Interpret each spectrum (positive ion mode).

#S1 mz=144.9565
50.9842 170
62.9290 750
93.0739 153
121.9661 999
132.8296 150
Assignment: Likely inorganic or metal-containing ion. The spectrum may be mixed. RT = 0.2 min Energy setting: 50.

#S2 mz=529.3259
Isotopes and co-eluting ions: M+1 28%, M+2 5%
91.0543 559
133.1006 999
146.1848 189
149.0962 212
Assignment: Best ion formula, uncertain: C26H51NaO7P+. This ion alone may not settle the call. RT = 0.7 min Energy setting: 50.
Assigned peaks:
  m/z 91.0543 C7H7+
  m/z 133.1006 C10H13+
  m/z 149.0962 C10H13O+

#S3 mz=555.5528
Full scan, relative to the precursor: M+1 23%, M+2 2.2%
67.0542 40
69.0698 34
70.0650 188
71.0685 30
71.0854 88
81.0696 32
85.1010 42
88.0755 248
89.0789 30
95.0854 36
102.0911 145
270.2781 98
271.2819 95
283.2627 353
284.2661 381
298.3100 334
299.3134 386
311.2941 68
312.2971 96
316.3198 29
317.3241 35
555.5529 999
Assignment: Composition C35H72NO3+; not identified further. The selected precursor is its M+1 isotope peak. RT = 0.8 min Energy setting: 50.

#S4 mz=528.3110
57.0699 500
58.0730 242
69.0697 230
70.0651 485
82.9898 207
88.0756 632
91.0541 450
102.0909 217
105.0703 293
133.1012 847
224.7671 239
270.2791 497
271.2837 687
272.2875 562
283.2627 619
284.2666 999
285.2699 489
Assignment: No formula scored well. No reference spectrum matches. The spectrum may be mixed. RT = 0.8 min Energy setting: 50.

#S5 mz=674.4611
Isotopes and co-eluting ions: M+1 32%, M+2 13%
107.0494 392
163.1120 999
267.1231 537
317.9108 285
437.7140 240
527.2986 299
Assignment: Tentative formulas, best first: C39H64NO8+, score 0.47. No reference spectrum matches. RT = 0.8 min Energy setting: 50.

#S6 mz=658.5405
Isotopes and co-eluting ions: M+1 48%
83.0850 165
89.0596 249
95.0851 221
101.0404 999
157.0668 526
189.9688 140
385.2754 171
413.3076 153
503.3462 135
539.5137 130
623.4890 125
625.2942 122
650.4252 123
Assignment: No formula scored well. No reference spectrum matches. RT = 0.8 min Energy setting: 50.

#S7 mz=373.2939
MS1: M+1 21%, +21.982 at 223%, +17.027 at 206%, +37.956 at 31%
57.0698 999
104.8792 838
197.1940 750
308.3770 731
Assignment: Best ion formula, uncertain: C21H41O5+. This ion alone may not settle the call. Some main peaks are unassigned, so the spectrum may be mixed. RT = 0.8 min Energy setting: 50.

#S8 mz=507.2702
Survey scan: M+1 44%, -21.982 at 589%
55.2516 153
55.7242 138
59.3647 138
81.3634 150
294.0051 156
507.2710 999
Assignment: Composition C29H40NaO6+; not identified further. This ion alone may not settle the call. RT = 0.8 min Energy setting: 50.

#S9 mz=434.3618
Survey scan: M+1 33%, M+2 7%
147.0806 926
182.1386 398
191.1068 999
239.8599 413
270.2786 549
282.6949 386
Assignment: Best ion formula, uncertain: C27H48NO3+. RT = 0.8 min Energy setting: 50.
Assigned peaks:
  m/z 147.0806 C10H11O+
  m/z 191.1068 C12H15O2+
  m/z 270.2786 C17H36NO+

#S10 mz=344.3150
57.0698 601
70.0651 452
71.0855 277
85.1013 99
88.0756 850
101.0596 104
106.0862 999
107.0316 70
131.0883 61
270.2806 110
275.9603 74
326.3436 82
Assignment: [M+H]+ of C20H41NO3; a weak lead is N,N-bis(2-hydroxyethyl)hexadecanamide, CCCCCCCCCCCCCCCC(=O)N(CCO)CCO or something close to it. Class: Fatty Acyls. The spectrum may be mixed. RT = 0.9 min Energy setting: 50.
Possible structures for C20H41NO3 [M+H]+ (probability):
  0.56 N,N-bis(2-hydroxyethyl)hexadecanamide, CCCCCCCCCCCCCCCC(=O)N(CCO)CCO
  0.44 none of these
Assigned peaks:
  m/z 57.0698 C4H9+
  m/z 70.0651 C4H8N+
  m/z 71.0855 C5H11+
  m/z 85.1013 C6H13+
  m/z 88.0756 C4H10NO+
  m/z 101.0596 C5H9O2+
  m/z 106.0862 C4H12NO2+

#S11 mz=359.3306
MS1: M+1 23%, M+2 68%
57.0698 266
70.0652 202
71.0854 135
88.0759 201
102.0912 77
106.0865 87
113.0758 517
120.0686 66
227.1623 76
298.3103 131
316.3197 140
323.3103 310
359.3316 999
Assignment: Neutral losses: 2 H2O to 323.3103. No formula scored well. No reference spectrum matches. RT = 0.9 min Energy setting: 50.

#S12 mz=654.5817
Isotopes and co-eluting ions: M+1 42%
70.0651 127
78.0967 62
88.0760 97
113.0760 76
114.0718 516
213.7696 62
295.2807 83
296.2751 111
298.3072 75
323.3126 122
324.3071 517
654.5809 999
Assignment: No formula scored well. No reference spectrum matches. RT = 0.9 min Energy setting: 50.

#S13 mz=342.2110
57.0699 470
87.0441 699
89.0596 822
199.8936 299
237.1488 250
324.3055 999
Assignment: Composition C14H32NO8+; not identified further. This scan alone may not settle the call. RT = 0.9 min Energy setting: 50.
Possible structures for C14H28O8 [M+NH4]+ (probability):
  0.11 formylmethyl hexaethylene glycol, O=CCOCCOCCOCCOCCOCCOCCO
  0.89 none of these
Assigned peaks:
  m/z 57.0699 C4H9+
  m/z 87.0441 C4H7O2+
  m/z 89.0596 C4H9O2+

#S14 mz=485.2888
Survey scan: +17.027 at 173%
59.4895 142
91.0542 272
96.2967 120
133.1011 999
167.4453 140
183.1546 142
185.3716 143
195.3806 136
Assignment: Tentatively CCCc1ccc(C2OC(C(O)CO)C3OC(c4ccc(CCC)cc4)OC(CCC)C3O2)cc1 (C29H40O6, [M+H]+). RT = 0.9 min Energy setting: 50.
Possible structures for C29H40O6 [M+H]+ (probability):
  0.65 CCCc1ccc(C2OC(C(O)CO)C3OC(c4ccc(CCC)cc4)OC(CCC)C3O2)cc1
  0.35 none of these
Assigned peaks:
  m/z 91.0542 C7H7+
  m/z 133.1011 C10H13+

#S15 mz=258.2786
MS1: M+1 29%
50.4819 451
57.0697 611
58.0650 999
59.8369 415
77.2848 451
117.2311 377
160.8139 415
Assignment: Composition C16H36NO+; not identified further. Some main peaks are unassigned, so the spectrum may be mixed. RT = 0.9 min Energy setting: 50.

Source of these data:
MS platform: Thermo Orbitrap Exploris 240
Run details: run type: blank
Data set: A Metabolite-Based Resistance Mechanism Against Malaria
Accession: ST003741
